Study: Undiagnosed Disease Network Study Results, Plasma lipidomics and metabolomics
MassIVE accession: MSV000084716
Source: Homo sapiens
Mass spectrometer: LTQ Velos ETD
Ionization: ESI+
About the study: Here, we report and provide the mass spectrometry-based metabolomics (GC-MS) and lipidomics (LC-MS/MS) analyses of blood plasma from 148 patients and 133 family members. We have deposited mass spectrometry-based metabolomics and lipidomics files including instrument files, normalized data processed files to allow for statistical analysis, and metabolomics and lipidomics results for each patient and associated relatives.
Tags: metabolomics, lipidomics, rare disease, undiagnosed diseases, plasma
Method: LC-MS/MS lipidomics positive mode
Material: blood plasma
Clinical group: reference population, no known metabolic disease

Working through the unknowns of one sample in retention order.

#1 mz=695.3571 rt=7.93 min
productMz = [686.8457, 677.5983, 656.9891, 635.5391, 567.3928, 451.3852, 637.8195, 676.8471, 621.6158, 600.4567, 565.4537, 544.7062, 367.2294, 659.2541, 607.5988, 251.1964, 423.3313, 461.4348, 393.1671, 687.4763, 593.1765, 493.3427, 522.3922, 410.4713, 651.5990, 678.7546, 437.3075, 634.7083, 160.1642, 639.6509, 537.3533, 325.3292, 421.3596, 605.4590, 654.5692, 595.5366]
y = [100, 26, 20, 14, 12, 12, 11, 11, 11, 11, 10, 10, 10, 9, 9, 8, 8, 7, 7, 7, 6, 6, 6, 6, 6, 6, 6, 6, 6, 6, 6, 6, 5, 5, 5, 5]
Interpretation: Best ion formula, uncertain: C35H57N2O8P2+. Another ion of the same compound would help confirm this.

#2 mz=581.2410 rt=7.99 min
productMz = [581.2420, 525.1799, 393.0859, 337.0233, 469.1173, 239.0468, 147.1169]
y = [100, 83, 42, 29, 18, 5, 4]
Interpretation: Mass differences fit C4H8 to 525.1799. Low-mass fragments fit 147.1169 C11H15+. Ranked ion formulas (unconfirmed): C29H43O8P2+ 0.19.

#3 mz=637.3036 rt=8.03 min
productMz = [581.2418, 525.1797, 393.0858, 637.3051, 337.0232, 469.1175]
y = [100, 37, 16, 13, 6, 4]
label = ["C29H43O8P2+ (loss of C4H8)", "C25H35O8P2+", "C15H23O8P2+", "C33H51O8P2+ precursor", "C11H15O8P2+", "C21H27O8P2+"]
Interpretation: Best ion formula, uncertain: C33H51O8P2+. Another ion of the same compound would help confirm this. Confidence 0.68.

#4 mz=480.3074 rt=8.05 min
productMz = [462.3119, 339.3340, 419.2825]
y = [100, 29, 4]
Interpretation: Best ion formula, uncertain: C23H47NO7P+. Some main peaks are unassigned, so the spectrum may be mixed.

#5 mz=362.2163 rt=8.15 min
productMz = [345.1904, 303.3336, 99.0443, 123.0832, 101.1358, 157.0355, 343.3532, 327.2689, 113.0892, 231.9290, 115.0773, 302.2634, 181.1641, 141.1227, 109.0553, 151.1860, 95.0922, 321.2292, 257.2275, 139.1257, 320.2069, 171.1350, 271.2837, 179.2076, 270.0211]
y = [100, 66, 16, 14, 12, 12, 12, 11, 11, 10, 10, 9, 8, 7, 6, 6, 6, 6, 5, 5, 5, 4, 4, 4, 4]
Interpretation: The ion is C17H32NO7+. This scan alone may not settle the call.

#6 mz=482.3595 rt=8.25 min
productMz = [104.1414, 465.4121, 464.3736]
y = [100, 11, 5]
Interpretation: The ion is C24H53NO6P+. This scan alone may not settle the call. Some main peaks are unassigned, so the spectrum may be mixed.

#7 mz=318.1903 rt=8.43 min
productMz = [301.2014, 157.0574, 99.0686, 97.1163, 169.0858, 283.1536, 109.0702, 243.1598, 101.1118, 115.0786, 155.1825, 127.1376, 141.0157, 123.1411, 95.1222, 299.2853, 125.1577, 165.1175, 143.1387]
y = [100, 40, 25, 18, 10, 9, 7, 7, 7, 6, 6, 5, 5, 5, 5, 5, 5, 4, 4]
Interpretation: Best ion formula, uncertain: C15H28NO6+. This scan alone may not settle the call. Some main peaks are unassigned, so the spectrum may be mixed.

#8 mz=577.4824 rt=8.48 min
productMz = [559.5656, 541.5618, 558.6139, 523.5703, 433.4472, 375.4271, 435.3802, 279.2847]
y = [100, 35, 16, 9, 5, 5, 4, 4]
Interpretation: The ion is C36H65O5+. This scan alone may not settle the call. Some main peaks are unassigned, so the spectrum may be mixed.

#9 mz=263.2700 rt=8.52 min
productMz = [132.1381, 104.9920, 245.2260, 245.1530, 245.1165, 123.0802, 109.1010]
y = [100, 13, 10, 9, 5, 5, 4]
label = ["C7H18NO+", "", "", "", "", "", "C8H13+"]
Interpretation: Best ion formula, uncertain: C14H35N2O2+. Confidence 0.74.

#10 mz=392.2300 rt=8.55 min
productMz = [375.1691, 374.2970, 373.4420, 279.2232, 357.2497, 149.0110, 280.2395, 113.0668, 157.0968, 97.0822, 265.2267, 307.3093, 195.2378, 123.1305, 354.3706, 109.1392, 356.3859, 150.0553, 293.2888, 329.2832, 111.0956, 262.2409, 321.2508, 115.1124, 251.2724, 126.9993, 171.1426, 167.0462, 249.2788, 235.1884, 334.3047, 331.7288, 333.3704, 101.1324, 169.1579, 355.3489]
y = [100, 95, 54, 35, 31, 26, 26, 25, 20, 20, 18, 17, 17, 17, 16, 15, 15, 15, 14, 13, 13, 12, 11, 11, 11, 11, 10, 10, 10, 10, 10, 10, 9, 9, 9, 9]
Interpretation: Low-mass fragments fit 157.0968 C7H13N2O2+, 101.1324 C7H17+.

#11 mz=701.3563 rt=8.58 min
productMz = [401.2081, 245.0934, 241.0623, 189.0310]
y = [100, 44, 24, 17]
label = ["C20H34O6P+", "C11H18O4P+", "C11H14O4P+", "C7H10O4P+"]
Interpretation: Best ion formula, uncertain: C35H59O10P2+. Confidence 0.75.

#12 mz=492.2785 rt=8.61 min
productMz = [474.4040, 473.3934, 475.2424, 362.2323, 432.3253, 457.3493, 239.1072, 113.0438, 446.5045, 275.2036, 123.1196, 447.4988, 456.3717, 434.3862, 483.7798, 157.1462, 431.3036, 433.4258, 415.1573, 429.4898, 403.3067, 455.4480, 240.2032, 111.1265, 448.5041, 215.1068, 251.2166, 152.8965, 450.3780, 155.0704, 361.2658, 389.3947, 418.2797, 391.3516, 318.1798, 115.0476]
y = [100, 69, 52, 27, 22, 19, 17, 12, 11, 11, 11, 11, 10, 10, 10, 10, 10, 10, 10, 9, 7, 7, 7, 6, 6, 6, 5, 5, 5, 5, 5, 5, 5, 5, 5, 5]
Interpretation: Best ion formula, uncertain: C23H42NO10+. This scan alone may not settle the call.

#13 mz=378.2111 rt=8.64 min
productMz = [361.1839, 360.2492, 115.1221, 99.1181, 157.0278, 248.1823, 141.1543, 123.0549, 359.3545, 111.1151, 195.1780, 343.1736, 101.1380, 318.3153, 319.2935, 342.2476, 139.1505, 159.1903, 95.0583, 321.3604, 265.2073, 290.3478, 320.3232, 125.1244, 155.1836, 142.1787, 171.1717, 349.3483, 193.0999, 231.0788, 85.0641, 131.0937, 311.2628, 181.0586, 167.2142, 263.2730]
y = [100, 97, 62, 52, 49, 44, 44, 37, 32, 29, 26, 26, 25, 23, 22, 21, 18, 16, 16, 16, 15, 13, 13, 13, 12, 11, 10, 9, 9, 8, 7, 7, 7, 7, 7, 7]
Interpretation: Best ion formula, uncertain: C17H32NO8+. This scan alone may not settle the call.

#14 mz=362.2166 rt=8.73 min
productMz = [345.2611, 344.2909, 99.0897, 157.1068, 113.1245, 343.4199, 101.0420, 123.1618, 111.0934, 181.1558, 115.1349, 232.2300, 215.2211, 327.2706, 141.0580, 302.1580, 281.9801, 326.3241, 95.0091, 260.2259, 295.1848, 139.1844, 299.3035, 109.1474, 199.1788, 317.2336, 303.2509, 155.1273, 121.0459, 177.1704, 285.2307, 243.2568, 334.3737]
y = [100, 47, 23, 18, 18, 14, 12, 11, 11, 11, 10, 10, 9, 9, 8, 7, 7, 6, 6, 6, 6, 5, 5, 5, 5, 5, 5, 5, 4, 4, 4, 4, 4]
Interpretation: The ion is C17H32NO7+. This scan alone may not settle the call. Some main peaks are unassigned, so the spectrum may be mixed.

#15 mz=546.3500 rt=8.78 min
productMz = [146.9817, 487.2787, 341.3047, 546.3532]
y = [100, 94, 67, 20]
label = ["C2H5NaO4P+", "C23H45NaO7P+ (loss of C3H9N)", "C21H41O3+", "C26H54NNaO7P+ precursor"]
Interpretation: Likely the lipid LPC 18:0 (C26H54NO7P, [M+Na]+). Confidence 0.74.

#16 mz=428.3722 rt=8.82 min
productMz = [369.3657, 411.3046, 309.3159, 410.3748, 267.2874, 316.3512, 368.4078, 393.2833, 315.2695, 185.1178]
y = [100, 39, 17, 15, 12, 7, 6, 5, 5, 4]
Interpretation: Best ion formula, uncertain: C25H50NO4+. Some main peaks are unassigned, so the spectrum may be mixed.
